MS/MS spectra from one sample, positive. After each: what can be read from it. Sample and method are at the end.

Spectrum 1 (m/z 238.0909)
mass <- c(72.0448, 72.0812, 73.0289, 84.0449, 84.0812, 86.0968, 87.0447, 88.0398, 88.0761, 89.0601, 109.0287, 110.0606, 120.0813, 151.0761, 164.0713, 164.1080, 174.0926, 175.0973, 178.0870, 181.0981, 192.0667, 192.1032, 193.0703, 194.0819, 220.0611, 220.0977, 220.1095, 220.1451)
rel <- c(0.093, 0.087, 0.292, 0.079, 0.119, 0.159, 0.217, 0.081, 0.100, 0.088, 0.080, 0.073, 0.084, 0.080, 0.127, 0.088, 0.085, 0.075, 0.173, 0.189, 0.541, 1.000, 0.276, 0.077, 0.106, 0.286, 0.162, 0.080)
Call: Best ion formula, uncertain: C11H13N2O4+. What was isolated is the M+1 isotope of that ion. Energy setting: 30.

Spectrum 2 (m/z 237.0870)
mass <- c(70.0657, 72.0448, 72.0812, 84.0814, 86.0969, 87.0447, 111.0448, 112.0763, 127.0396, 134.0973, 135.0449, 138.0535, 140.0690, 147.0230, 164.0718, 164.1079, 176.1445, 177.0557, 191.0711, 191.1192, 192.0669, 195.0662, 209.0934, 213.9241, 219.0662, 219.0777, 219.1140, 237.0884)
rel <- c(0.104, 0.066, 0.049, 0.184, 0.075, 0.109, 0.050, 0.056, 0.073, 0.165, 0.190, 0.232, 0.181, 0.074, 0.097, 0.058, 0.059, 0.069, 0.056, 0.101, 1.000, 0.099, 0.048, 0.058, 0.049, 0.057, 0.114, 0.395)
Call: Best ion formula, uncertain: C11H13N2O4+. Energy setting: 30.

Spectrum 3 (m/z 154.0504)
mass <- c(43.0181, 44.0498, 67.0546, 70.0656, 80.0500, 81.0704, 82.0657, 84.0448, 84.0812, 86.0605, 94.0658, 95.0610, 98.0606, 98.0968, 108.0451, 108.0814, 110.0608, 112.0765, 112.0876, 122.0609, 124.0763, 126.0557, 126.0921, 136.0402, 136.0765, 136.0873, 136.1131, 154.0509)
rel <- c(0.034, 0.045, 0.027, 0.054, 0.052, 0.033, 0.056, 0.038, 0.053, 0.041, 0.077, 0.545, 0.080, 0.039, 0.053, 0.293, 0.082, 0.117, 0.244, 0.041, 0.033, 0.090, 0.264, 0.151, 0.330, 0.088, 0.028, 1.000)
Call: Ion C7H8NO3+, likely [M+H]+ of C7H7NO3; structure open. Energy setting: 40.

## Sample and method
MS platform: Thermo Orbitrap Exploris 480
Study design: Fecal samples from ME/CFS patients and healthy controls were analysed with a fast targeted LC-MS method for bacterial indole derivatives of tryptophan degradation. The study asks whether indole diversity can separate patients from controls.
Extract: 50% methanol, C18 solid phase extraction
Material: feces
Clinical group: ME/CFS patient
Sample: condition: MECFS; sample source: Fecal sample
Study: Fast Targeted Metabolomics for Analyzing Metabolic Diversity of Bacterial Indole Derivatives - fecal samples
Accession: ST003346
